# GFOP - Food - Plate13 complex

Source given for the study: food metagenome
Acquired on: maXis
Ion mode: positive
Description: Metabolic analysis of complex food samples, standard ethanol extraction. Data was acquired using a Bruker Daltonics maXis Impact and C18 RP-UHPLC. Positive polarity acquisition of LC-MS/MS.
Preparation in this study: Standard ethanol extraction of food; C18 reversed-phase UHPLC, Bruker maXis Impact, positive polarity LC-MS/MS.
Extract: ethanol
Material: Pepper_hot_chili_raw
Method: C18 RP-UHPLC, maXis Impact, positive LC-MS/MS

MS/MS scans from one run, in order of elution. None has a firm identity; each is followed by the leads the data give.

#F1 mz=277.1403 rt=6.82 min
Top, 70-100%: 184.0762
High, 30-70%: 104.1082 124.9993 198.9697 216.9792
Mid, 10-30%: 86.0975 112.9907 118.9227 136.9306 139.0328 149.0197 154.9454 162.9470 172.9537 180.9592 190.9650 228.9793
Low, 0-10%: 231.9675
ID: Low-mass fragments fit 104.1082 C5H14NO+, 86.0975 C5H12N+. Formula: undetermined. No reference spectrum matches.

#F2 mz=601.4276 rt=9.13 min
Top, 70-100%: 221.1536 [C14H21O2+]
High, 30-70%: 165.0920 [C10H13O2+]
Mid, 10-30%: 133.1019 [C10H13+] 145.1026 [C11H13+] 151.0751 [C9H11O2+] 159.1160 185.1342 [C14H17+] 203.1428 [C14H19O+] 222.1562
Low, 0-10%: 119.0855 [C9H11+] 135.1195 143.0893 147.1181 [C11H15+] 157.1003 161.1304 163.1123 [C11H15O+] 173.1349 181.1239 [C11H17O2+] 183.1207 187.1458 211.1490 [C16H19+] 240.1892 287.1983 325.2178 [C22H29O2+] 340.2388 491.3539 [C33H47O3+] 521.3652 [C34H49O4+] 601.4305 [precursor]
ID: Best ion formula, uncertain: C40H57O4+.

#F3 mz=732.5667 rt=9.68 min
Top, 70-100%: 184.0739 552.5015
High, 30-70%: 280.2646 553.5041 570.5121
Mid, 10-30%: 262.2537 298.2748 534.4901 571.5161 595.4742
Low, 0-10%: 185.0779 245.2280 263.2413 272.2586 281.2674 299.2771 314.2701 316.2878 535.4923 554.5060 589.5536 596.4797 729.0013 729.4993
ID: Neutral losses: C6H10O5 to 570.5121, C6H12O6 to 552.5015. Formula: undetermined. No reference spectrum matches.

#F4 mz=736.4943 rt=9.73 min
Top, 70-100%: 595.4734
High, 30-70%: 184.0741 [C5H15NO4P+] 596.4771
Mid, 10-30%: 597.4802
Low, 0-10%: 185.0764 337.2718 734.5727
ID: The ion is C41H71NO8P+. Likely class: Glycerophospholipids.

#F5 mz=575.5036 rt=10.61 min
Top, 70-100%: 575.5029 [precursor]
Mid, 10-30%: 95.0859 [C7H11+] 109.1022 [C8H13+] 239.2364 [C16H31O+] 263.2382 [C18H31O+]
Low, 0-10%: 81.0713 [C6H9+] 107.0853 [C8H11+] 123.1168 [C9H15+] 137.1295 149.1340 [C11H17+] 240.2462 245.2326 313.2708 573.5148
ID: Best ion formula, uncertain: C37H67O4+.

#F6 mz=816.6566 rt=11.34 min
Top, 70-100%: 636.5931 [C40H78NO4+]
High, 30-70%: 280.2640 [C18H34NO+] 637.5992 654.6025 [C40H80NO5+]
Mid, 10-30%: 262.2527 [C18H32N+] 298.2740 [C18H36NO2+] 356.3521 [C22H46NO2+] 618.5793 [C44H74O+•] 655.6096 [C44H79O3+]
Low, 0-10%: 245.2267 [C18H29+] 263.2370 [C18H31O+] 281.2706 299.2793 428.3807 619.5840 620.5842 638.5997 656.6086 814.5264 815.0262
ID: Tentatively the lipid HexCer 40:1;O4 (C46H89NO10, [M+H]+).

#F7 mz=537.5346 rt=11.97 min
Top, 70-100%: 282.2800 [C18H36NO+]
Mid, 10-30%: 281.2961 [C18H37N2+] 283.2816 299.3078 [C18H39N2O+]
Low, 0-10%: 300.3084
ID: [M+H]+ of C34H68N2O2; a weak lead is N-[2-(hexadecanoylamino)ethyl]hexadecanamide, CCCCCCCCCCCCCCCC(=O)NCCNC(=O)CCCCCCCCCCCCCCC or something close to it. Likely class: Fatty Acyls.
Chance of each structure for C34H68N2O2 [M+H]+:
  N-[2-(hexadecanoylamino)ethyl]hexadecanamide, CCCCCCCCCCCCCCCC(=O)NCCNC(=O)CCCCCCCCCCCCCCC 0.68
  something else 0.32

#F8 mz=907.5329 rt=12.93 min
Top, 70-100%: 553.2218
High, 30-70%: 554.2239 629.2372 [C35H34N4NaO6+] 907.5344 [precursor]
Mid, 10-30%: 555.2272 630.2422
Low, 0-10%: 597.2089 598.2106 628.2339 631.2498
ID: Best ion formula, uncertain: C55H72N4NaO6+.
Chance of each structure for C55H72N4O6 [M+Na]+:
  Pheophytin-b, C=Cc1c(C)c2cc3nc(c4c5[nH]c(cc6nc(cc1[nH]2)C(C=O)=C6CC)c(C)c5C(=O)C4C(=O)OC)C(CCC(=O)OCC=C(C)CCCC(C)CCCC(C)CCCC(C)C)C3C 0.12
  something else 0.88

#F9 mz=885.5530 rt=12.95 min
Top, 70-100%: 607.2556 [C35H35N4O6+]
High, 30-70%: 547.2355 [C33H31N4O4+] 608.2593 885.5505 [precursor]
Mid, 10-30%: 548.2356 [C34H32N2O5+•] 606.2480 [C35H34N4O6+•] 609.2606
Low, 0-10%: 549.2428 579.2584 [C34H35N4O5+] 857.5518 858.5492 [C54H72N3O6+]
ID: Ion C55H73N4O6+, likely [M+H]+ of C55H72N4O6; structure open. Likely class: Tetrapyrroles and derivatives.
Chance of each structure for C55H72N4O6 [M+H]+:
  C=CC1=C(C)C2=NC1=CC1=NC(=C(CC)C1=CO)C=c1[nH]c3c(c1C)C(=O)C(C(=O)OC)C=3C1=NC(=C2)C(C)C1CCC(=O)OCC=C(C)CCCC(C)CCCC(C)CCCC(C)C 0.30
  C=CC1=C(C)C2=NC1=CC1=NC(=CC3=NC4=C(C5=NC(=C2)C(C)C5CCC(=O)OCC=C(C)CCCC(C)CCCC(C)CCCC(C)C)C(O)(C(=O)OC)C(=O)C4=C3C)C(CC)=C1C 0.07
  C=CC1=C2C=C3N=C(C=c4[nH]c5c(c4C)C(=O)C(C(=O)OC)C=5C4=NC(=CC(=N2)C1=CO)C(C)C4CCC(=O)OCC=C(C)CCCC(C)CCCC(C)CCCC(C)C)C(CC)=C3C 0.04
  something else 0.59
